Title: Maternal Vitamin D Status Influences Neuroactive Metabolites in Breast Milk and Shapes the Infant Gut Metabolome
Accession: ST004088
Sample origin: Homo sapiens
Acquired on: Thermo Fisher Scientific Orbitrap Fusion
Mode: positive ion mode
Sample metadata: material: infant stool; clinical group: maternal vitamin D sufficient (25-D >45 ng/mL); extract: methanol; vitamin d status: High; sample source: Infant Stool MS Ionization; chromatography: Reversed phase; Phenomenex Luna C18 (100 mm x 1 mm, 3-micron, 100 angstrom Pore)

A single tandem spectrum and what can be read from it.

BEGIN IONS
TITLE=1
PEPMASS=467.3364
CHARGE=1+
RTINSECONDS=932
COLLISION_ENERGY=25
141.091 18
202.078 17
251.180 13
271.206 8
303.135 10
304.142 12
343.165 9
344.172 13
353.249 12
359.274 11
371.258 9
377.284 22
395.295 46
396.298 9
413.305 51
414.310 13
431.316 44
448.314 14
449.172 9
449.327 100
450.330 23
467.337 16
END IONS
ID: Tentative composition C27H47O6+. Estimated probability 0.90.
Peak formulas, by exact mass: 467.337 C27H47O6+ (precursor); 449.327 C27H45O5+; 431.316 C27H43O4+; 413.305 C27H41O3+; 395.295 C27H39O2+; 377.284 C27H37O+; 371.258 C24H35O3+; 251.180 C19H23+; 141.091 C8H13O2+
